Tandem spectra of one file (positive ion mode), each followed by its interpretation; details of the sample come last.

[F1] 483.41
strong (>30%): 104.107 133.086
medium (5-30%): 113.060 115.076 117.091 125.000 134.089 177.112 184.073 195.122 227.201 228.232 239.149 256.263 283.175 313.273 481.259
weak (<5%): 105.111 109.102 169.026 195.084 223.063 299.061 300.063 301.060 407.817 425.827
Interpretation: By mass alone: 117.091 C6H13O2+, 115.076 C6H11O2+, 113.060 C6H9O2+, 104.107 C5H14NO+. Possible markers: 104.107 (choline). No confident formula. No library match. It comes off at 2005 s.

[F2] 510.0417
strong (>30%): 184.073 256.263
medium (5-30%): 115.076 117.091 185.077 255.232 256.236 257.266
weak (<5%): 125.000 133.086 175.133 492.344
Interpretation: By mass alone: 117.091 C6H13O2+, 115.076 C6H11O2+. No confident formula. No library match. It comes off at 2007 s.

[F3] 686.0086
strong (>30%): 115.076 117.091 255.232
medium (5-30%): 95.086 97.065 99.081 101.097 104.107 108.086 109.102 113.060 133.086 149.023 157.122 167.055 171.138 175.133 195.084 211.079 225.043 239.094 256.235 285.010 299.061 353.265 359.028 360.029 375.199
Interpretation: By mass alone: 117.091 C6H13O2+, 115.076 C6H11O2+, 113.060 C6H9O2+, 109.102 C8H13+, 104.107 C5H14NO+, 101.097 C6H13O+, 99.081 C6H11O+, 97.065 C6H9O+, 95.086 C7H11+. No confident formula. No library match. It comes off at 2011 s.

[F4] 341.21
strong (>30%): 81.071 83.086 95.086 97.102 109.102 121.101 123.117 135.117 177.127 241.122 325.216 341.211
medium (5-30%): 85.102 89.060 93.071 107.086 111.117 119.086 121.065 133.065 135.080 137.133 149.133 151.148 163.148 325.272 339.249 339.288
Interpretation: By mass alone: 151.148 C11H19+, 149.133 C11H17+, 137.133 C10H17+, 135.117 C10H15+, 123.117 C9H15+, 121.101 C9H13+, 121.065 C8H9O+, 119.086 C9H11+, 111.117 C8H15+, 109.102 C8H13+, 107.086 C8H11+, 97.102 C7H13+, 95.086 C7H11+, 93.071 C7H9+, 89.060 C4H9O2+, 85.102 C6H13+, 83.086 C6H11+, 81.071 C6H9+. Possible markers: 89.060 (polyethylene glycol unit). No confident formula. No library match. It comes off at 2003 s.

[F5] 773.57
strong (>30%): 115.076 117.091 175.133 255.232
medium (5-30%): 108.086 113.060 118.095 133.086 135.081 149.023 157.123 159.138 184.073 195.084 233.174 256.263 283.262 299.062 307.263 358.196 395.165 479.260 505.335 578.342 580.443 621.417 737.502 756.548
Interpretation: By mass alone: 135.081 C9H11O+, 117.091 C6H13O2+, 115.076 C6H11O2+, 113.060 C6H9O2+. No confident formula. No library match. It comes off at 2010 s.

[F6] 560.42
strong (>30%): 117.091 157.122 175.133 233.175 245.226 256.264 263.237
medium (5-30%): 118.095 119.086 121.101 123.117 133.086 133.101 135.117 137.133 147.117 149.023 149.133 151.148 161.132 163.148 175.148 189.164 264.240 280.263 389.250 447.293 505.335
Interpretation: By mass alone: 151.148 C11H19+, 149.133 C11H17+, 147.117 C11H15+, 137.133 C10H17+, 135.117 C10H15+, 123.117 C9H15+, 121.101 C9H13+, 119.086 C9H11+, 117.091 C6H13O2+. No confident formula. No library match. It comes off at 2002 s.

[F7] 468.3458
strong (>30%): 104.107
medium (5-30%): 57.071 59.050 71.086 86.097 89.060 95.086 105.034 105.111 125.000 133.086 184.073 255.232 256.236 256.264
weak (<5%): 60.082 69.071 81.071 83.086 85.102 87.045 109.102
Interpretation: By mass alone: 104.107 C5H14NO+, 95.086 C7H11+, 89.060 C4H9O2+, 86.097 C5H12N+, 71.086 C5H11+, 59.050 C3H7O+. Possible markers: 104.107 (choline), 89.060 (polyethylene glycol unit). No confident formula. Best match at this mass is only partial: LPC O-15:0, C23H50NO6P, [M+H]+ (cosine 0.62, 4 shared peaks). It comes off at 2008 s.

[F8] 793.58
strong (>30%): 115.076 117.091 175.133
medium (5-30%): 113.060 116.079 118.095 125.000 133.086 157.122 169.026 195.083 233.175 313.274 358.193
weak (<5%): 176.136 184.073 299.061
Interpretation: By mass alone: 117.091 C6H13O2+, 115.076 C6H11O2+, 113.060 C6H9O2+. No confident formula. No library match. It comes off at 2004 s.

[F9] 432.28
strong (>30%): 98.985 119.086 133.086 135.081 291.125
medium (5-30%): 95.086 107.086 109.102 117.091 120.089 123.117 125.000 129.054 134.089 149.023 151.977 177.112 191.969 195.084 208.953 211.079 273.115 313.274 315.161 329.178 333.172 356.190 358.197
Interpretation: By mass alone: 123.117 C9H15+, 119.086 C9H11+, 117.091 C6H13O2+, 109.102 C8H13+, 107.086 C8H11+, 95.086 C7H11+. No confident formula. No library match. It comes off at 2004 s.

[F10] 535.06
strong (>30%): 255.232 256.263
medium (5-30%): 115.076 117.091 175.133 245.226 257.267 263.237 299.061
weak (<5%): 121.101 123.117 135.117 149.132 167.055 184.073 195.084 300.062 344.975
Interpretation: By mass alone: 117.091 C6H13O2+, 115.076 C6H11O2+. No confident formula. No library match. It comes off at 2009 s.

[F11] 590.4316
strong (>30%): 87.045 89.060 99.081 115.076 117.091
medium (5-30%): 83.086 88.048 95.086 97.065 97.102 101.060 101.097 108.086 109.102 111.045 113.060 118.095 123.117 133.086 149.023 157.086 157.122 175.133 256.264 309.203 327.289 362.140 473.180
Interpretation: By mass alone: 123.117 C9H15+, 117.091 C6H13O2+, 115.076 C6H11O2+, 113.060 C6H9O2+, 111.045 C6H7O2+, 109.102 C8H13+, 101.097 C6H13O+, 101.060 C5H9O2+, 99.081 C6H11O+, 97.102 C7H13+, 97.065 C6H9O+, 95.086 C7H11+, 89.060 C4H9O2+, 87.045 C4H7O2+, 83.086 C6H11+. Possible markers: 89.060 (polyethylene glycol unit). No confident formula. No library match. It comes off at 2008 s.

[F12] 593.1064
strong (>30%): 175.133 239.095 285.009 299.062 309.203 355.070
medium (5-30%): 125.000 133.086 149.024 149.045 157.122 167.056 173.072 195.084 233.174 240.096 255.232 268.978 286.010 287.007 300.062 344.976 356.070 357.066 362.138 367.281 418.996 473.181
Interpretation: Likely siloxane background ion. Estimated probability 0.95. It comes off at 2006 s.

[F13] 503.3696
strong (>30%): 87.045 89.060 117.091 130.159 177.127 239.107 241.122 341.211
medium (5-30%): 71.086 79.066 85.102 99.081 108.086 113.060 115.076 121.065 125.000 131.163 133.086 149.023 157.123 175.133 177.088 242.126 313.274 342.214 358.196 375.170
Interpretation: By mass alone: 157.123 C9H17O2+, 130.159 C8H20N+, 121.065 C8H9O+, 117.091 C6H13O2+, 115.076 C6H11O2+, 113.060 C6H9O2+, 99.081 C6H11O+, 89.060 C4H9O2+, 87.045 C4H7O2+, 85.102 C6H13+, 71.086 C5H11+. Possible markers: 89.060 (polyethylene glycol unit). No confident formula. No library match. It comes off at 2004 s.

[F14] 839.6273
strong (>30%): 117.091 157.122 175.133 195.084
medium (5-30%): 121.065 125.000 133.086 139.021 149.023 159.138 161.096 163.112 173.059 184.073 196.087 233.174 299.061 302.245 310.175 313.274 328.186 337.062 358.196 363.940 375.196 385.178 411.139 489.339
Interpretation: By mass alone: 121.065 C8H9O+, 117.091 C6H13O2+. No confident formula. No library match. It comes off at 2008 s.

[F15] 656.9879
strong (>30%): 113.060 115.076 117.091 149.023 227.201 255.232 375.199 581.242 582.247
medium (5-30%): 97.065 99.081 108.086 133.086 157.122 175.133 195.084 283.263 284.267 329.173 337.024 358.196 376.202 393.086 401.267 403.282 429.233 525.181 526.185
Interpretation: By mass alone: 117.091 C6H13O2+, 115.076 C6H11O2+, 113.060 C6H9O2+, 99.081 C6H11O+, 97.065 C6H9O+. No confident formula. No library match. It comes off at 2009 s.

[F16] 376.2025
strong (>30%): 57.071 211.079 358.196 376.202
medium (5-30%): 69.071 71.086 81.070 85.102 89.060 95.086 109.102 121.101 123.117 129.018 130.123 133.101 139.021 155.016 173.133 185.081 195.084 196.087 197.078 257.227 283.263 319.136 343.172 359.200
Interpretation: By mass alone: 130.123 C7H16NO+, 123.117 C9H15+, 121.101 C9H13+, 109.102 C8H13+, 95.086 C7H11+, 89.060 C4H9O2+, 85.102 C6H13+, 81.070 C6H9+, 71.086 C5H11+, 69.071 C5H9+. Possible markers: 89.060 (polyethylene glycol unit). No confident formula. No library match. It comes off at 2005 s.

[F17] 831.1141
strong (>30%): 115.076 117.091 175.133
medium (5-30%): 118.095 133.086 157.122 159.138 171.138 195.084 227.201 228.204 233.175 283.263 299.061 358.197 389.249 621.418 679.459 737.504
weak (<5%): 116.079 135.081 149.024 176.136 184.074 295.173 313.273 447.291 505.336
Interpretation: By mass alone: 117.091 C6H13O2+, 115.076 C6H11O2+. No confident formula. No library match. It comes off at 2008 s.

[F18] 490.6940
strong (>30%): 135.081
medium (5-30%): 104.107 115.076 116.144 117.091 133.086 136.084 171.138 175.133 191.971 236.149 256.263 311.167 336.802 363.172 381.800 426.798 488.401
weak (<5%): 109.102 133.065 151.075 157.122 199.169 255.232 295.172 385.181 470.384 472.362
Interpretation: By mass alone: 117.091 C6H13O2+, 116.144 C7H18N+, 115.076 C6H11O2+, 104.107 C5H14NO+. No confident formula. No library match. It comes off at 2007 s.

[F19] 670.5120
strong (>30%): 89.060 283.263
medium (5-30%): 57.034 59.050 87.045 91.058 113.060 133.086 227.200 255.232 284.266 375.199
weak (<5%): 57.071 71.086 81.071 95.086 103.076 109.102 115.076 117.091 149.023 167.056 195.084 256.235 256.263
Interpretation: By mass alone: 113.060 C6H9O2+, 89.060 C4H9O2+, 87.045 C4H7O2+, 59.050 C3H7O+. Possible markers: 89.060 (polyethylene glycol unit). No confident formula. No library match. It comes off at 2009 s.

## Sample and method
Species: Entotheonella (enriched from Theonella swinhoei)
Instrument: Q Exactive
Study: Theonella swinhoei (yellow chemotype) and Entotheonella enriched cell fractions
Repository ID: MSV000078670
